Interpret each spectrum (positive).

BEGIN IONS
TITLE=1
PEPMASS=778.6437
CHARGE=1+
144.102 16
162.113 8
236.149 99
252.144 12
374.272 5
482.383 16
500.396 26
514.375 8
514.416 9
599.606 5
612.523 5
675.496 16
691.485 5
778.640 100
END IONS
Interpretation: Fragments with one fitting formula: 162.113 C7H16NO3+, 144.102 C7H14NO2+. No formula scored well. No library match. tR 628 s.

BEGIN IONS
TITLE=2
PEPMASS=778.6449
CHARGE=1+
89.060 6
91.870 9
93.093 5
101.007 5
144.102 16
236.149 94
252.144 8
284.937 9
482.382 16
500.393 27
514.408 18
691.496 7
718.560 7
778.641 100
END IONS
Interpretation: Fragments with one fitting formula: 144.102 C7H14NO2+, 89.060 C4H9O2+. No formula scored well. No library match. tR 632 s.

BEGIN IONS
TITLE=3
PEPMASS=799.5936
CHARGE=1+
106.854 5
317.158 8
318.712 6
497.309 12 C27H45O8+
739.572 27 C43H79O9+ (loss of C2H4O2)
799.594 100 precursor
END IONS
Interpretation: Tentative composition C45H83O11+. Confidence 0.52. tR 633 s.

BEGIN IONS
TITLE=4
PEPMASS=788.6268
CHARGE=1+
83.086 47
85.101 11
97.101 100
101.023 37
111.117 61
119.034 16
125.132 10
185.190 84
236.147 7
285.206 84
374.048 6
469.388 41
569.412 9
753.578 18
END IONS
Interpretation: Fragments with one fitting formula: 125.132 C9H17+, 111.117 C8H15+, 101.023 C4H5O3+, 97.101 C7H13+, 85.101 C6H13+, 83.086 C6H11+. No formula scored well. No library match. tR 638 s.

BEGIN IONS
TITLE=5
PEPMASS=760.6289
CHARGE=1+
81.070 28 C6H9+
83.085 17 C6H11+
89.060 53
95.085 34 C7H11+
103.075 88 C5H11O2+
109.101 27 C8H13+
145.086 27 C7H13O3+
159.101 13 C8H15O3+
177.112 24
191.128 11 C9H19O4+
297.191 100 C13H29O7+
429.410 17
447.419 56
485.437 10
END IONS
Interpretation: Tentative composition C43H86NO9+. Confidence 0.63. tR 642 s.

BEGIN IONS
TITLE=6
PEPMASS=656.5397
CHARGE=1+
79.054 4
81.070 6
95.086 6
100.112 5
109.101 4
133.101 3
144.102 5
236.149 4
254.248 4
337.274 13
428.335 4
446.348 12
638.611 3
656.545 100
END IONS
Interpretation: Fragments with one fitting formula: 144.102 C7H14NO2+, 133.101 C10H13+, 109.101 C8H13+, 100.112 C6H14N+, 95.086 C7H11+, 81.070 C6H9+, 79.054 C6H7+. No formula scored well. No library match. tR 657 s.

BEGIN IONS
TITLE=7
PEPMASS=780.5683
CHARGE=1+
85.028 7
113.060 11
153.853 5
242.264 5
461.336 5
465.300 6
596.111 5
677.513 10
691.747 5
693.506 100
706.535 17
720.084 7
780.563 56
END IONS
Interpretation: Fragments with one fitting formula: 113.060 C6H9O2+, 85.028 C4H5O2+. No formula scored well. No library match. tR 666 s.

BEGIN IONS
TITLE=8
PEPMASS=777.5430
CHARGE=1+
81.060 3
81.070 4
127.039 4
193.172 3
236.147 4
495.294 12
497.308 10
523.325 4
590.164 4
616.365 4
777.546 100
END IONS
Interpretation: Fragments with one fitting formula: 127.039 C6H7O3+, 81.070 C6H9+. No formula scored well. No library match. tR 676 s.

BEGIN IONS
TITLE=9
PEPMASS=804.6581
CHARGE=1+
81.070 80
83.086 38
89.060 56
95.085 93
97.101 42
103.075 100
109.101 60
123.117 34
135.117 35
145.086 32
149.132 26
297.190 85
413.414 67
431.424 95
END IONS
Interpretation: Fragments with one fitting formula: 149.132 C11H17+, 145.086 C7H13O3+, 135.117 C10H15+, 123.117 C9H15+, 109.101 C8H13+, 103.075 C5H11O2+, 97.101 C7H13+, 95.085 C7H11+, 89.060 C4H9O2+, 83.086 C6H11+, 81.070 C6H9+. Possible markers: 89.060 (polyethylene glycol unit). No formula scored well. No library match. tR 678 s.

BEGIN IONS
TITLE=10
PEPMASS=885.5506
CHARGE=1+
91.870 5
310.192 3
352.022 3
445.209 2
473.195 4
474.204 5
475.214 5
547.233 100 C33H31N4O4+
606.250 16 C35H34N4O6+•
607.255 75 C35H35N4O6+
END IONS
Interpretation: Tentatively Pheophytin-b, C=Cc1c(C)c2cc3nc(c4c5[nH]c(cc6nc(cc1[nH]2)C(C=O)=C6CC)c(C)c5C(=O)C4C(=O)OC)C(CCC(=O)OCC=C(C)CCCC(C)CCCC(C)CCCC(C)C)C3C or a related isomer (C55H72N4O6, [M+H]+). Class: Tetrapyrroles and derivatives. Confidence 0.65. tR 679 s.
Candidates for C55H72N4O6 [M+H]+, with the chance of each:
  Pheophytin-b, C=Cc1c(C)c2cc3nc(c4c5[nH]c(cc6nc(cc1[nH]2)C(C=O)=C6CC)c(C)c5C(=O)C4C(=O)OC)C(CCC(=O)OCC=C(C)CCCC(C)CCCC(C)CCCC(C)C)C3C: 0.65
  none of these: 0.35

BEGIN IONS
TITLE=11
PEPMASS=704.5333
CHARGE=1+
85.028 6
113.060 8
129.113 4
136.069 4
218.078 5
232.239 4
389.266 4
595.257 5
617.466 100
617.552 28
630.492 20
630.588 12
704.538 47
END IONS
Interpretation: Fragments with one fitting formula: 113.060 C6H9O2+, 85.028 C4H5O2+. No formula scored well. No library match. tR 680 s.

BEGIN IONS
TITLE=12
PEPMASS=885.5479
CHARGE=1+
135.168 5
447.345 5
473.198 6
547.234 100 C33H31N4O4+
606.247 21 C35H34N4O6+•
607.256 79 C35H35N4O6+
885.537 12
END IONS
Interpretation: Tentatively Pheophytin-b, C=Cc1c(C)c2cc3nc(c4c5[nH]c(cc6nc(cc1[nH]2)C(C=O)=C6CC)c(C)c5C(=O)C4C(=O)OC)C(CCC(=O)OCC=C(C)CCCC(C)CCCC(C)CCCC(C)C)C3C or a related isomer (C55H72N4O6, [M+H]+). Confidence 0.66. tR 682 s.
Candidates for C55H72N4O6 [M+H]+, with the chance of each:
  Pheophytin-b, C=Cc1c(C)c2cc3nc(c4c5[nH]c(cc6nc(cc1[nH]2)C(C=O)=C6CC)c(C)c5C(=O)C4C(=O)OC)C(CCC(=O)OCC=C(C)CCCC(C)CCCC(C)CCCC(C)C)C3C: 0.66
  none of these: 0.34

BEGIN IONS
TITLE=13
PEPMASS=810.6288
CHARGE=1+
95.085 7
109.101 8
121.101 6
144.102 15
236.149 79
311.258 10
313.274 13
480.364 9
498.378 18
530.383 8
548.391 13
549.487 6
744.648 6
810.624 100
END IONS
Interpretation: Fragments with one fitting formula: 144.102 C7H14NO2+, 121.101 C9H13+, 109.101 C8H13+, 95.085 C7H11+. No formula scored well. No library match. tR 689 s.

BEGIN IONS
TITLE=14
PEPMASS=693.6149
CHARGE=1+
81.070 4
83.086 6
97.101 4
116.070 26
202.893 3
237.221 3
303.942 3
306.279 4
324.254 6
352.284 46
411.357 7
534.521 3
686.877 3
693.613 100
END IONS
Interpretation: Fragments with one fitting formula: 116.070 C5H10NO2+, 97.101 C7H13+, 83.086 C6H11+, 81.070 C6H9+. Ranked ion formulas (unconfirmed): C42H81N2O5+ 0.40. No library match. tR 694 s.

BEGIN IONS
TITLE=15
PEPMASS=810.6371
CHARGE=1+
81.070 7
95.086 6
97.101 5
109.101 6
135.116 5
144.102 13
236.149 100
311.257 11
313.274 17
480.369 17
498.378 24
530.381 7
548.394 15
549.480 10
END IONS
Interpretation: Fragments with one fitting formula: 144.102 C7H14NO2+, 109.101 C8H13+, 97.101 C7H13+, 95.086 C7H11+, 81.070 C6H9+. No formula scored well. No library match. tR 695 s.

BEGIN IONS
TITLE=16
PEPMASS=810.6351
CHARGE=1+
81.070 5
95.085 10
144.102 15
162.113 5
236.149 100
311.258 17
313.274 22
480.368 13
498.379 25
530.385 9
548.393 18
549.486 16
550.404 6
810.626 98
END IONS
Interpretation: Fragments with one fitting formula: 144.102 C7H14NO2+, 95.085 C7H11+, 81.070 C6H9+. No formula scored well. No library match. tR 695 s.

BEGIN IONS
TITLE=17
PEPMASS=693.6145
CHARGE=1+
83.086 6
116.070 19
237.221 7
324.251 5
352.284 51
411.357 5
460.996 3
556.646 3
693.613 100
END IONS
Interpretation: Fragments with one fitting formula: 116.070 C5H10NO2+, 83.086 C6H11+. No formula scored well. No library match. tR 704 s.

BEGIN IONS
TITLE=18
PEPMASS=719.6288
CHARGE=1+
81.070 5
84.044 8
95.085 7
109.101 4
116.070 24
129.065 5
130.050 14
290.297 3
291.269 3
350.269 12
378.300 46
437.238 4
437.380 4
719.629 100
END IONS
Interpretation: Fragments with one fitting formula: 130.050 C5H8NO3+, 129.065 C5H9N2O2+, 116.070 C5H10NO2+, 109.101 C8H13+, 95.085 C7H11+, 84.044 C4H6NO+, 81.070 C6H9+. Possible markers: 84.044 (glutamate or glutamine fragment). Ranked ion formulas (unconfirmed): C44H83N2O5+ 0.50. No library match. tR 704 s.

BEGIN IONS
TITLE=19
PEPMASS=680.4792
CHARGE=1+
327.077 13 C18H16O4P+
383.140 33 C22H24O4P+
439.203 55 C26H32O4P+
495.265 100 C30H40O4P+
551.328 50 C34H48O4P+
607.391 52 C38H56O4P+ (loss of C4H11N)
663.453 28 C42H64O4P+ (loss of NH3)
END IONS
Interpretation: Likely Tris(2,4-di-tert-butylphenyl)phosphate, CC(C)(C)c1ccc(OP(=O)(Oc2ccc(C(C)(C)C)cc2C(C)(C)C)Oc2ccc(C(C)(C)C)cc2C(C)(C)C)c(C(C)(C)C)c1 (C42H63O4P, [M+NH4]+). Confidence 0.84. tR 706 s.
Candidates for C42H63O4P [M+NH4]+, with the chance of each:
  Tris(2,4-di-tert-butylphenyl)phosphate, CC(C)(C)c1ccc(OP(=O)(Oc2ccc(C(C)(C)C)cc2C(C)(C)C)Oc2ccc(C(C)(C)C)cc2C(C)(C)C)c(C(C)(C)C)c1: 0.84
  none of these: 0.16

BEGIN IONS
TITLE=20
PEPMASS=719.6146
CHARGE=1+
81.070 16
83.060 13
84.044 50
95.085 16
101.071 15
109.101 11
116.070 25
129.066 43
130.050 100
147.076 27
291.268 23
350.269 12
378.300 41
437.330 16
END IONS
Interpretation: Fragments with one fitting formula: 147.076 C5H11N2O3+, 130.050 C5H8NO3+, 129.066 C5H9N2O2+, 116.070 C5H10NO2+, 109.101 C8H13+, 101.071 C4H9N2O+, 95.085 C7H11+, 84.044 C4H6NO+, 83.060 C4H7N2+, 81.070 C6H9+. Possible markers: 84.044 (glutamate or glutamine fragment). No formula scored well. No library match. tR 708 s.

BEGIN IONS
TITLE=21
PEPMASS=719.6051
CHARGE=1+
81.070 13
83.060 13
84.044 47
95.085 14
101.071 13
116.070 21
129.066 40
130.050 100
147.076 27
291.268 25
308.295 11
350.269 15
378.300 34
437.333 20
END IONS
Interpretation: Fragments with one fitting formula: 147.076 C5H11N2O3+, 130.050 C5H8NO3+, 129.066 C5H9N2O2+, 116.070 C5H10NO2+, 101.071 C4H9N2O+, 95.085 C7H11+, 84.044 C4H6NO+, 83.060 C4H7N2+, 81.070 C6H9+. Possible markers: 84.044 (glutamate or glutamine fragment). Ranked ion formulas (unconfirmed): C40H84N2O6P+ 0.30. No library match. tR 709 s.

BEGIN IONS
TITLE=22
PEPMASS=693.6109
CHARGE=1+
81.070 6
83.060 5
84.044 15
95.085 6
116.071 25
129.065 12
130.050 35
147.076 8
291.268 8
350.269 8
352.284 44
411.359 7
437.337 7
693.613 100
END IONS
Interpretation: Fragments with one fitting formula: 147.076 C5H11N2O3+, 130.050 C5H8NO3+, 129.065 C5H9N2O2+, 116.071 C5H10NO2+, 95.085 C7H11+, 84.044 C4H6NO+, 83.060 C4H7N2+, 81.070 C6H9+. Possible markers: 84.044 (glutamate or glutamine fragment). No formula scored well. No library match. tR 709 s.

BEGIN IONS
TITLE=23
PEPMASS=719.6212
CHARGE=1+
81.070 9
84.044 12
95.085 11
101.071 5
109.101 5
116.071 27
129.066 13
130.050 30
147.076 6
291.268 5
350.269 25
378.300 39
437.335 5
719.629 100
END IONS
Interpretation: Fragments with one fitting formula: 147.076 C5H11N2O3+, 130.050 C5H8NO3+, 129.066 C5H9N2O2+, 116.071 C5H10NO2+, 109.101 C8H13+, 101.071 C4H9N2O+, 95.085 C7H11+, 84.044 C4H6NO+, 81.070 C6H9+. Possible markers: 84.044 (glutamate or glutamine fragment). Ranked ion formulas (unconfirmed): C44H84N2O3P+ 0.10. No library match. tR 713 s.

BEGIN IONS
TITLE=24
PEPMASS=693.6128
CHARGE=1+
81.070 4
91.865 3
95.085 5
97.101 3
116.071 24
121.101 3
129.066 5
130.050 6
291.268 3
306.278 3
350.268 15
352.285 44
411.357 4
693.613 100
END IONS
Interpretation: Ranked ion formulas (unconfirmed): C42H81N2O5+ 0.56. Under C42H81N2O5+: peaks explained: 411.357 C24H47N2O3+, 352.285 C21H38NO3+, 350.268 C21H36NO3+, 306.278 C20H36NO+, 291.268 C20H35O+, 130.050 C5H8NO3+, 129.066 C5H9N2O2+, 121.101 C9H13+, 116.071 C5H10NO2+, 97.101 C7H13+, 95.085 C7H11+, 81.070 C6H9+. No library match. tR 714 s.

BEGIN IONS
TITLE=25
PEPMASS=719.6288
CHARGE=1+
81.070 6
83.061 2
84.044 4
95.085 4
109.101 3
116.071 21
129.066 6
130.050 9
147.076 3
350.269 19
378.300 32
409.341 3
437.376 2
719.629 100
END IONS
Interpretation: Fragments with one fitting formula: 147.076 C5H11N2O3+, 130.050 C5H8NO3+, 129.066 C5H9N2O2+, 116.071 C5H10NO2+, 109.101 C8H13+, 95.085 C7H11+, 84.044 C4H6NO+, 83.061 C4H7N2+, 81.070 C6H9+. Ranked ion formulas (unconfirmed): C44H83N2O5+ 0.39. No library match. tR 716 s.

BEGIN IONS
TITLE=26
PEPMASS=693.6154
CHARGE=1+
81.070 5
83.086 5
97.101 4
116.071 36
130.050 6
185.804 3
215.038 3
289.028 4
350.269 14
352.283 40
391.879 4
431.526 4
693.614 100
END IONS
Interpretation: Fragments with one fitting formula: 130.050 C5H8NO3+, 116.071 C5H10NO2+, 97.101 C7H13+, 83.086 C6H11+, 81.070 C6H9+. Ranked ion formulas (unconfirmed): C42H81N2O5+ 0.26. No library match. tR 716 s.

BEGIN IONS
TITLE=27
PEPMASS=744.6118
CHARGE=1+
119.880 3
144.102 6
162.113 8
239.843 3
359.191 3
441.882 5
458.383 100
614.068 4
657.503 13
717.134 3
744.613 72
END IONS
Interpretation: Fragments with one fitting formula: 162.113 C7H16NO3+. Ranked ion formulas (unconfirmed): C41H82N3O8+ 0.11. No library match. tR 742 s.

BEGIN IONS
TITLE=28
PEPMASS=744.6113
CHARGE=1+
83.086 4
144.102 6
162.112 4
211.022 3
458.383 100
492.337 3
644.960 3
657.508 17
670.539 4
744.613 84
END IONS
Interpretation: Fragments with one fitting formula: 144.102 C7H14NO2+. Ranked ion formulas (unconfirmed): C46H82NO6+ 0.48. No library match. tR 747 s.

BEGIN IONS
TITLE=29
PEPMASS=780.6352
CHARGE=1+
95.086 6 C7H11+
118.086 22 C5H12NO2+
125.914 5
236.148 5 C10H22NO5+
252.144 74 C10H22NO6+
307.157 5
346.196 5
454.391 7 C27H52NO4+
486.300 5
498.378 22 C28H52NO6+
516.388 43 C28H54NO7+
682.706 5
780.632 100 precursor
END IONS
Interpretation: Tentative composition C46H86NO8+. Confidence 0.62. tR 770 s.

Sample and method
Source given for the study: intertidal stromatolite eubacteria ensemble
Instrument: Q Exactive
Study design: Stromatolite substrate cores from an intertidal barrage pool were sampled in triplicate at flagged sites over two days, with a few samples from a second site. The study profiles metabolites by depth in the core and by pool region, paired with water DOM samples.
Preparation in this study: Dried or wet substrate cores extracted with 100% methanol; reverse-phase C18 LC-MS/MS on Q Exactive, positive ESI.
Run details: setting: Middle of pool; extract: methanol (100%); core depth: middle; time: day 1; material: stromatolite substrate core; method: C18 reverse phase, positive ESI, Q Exactive
Data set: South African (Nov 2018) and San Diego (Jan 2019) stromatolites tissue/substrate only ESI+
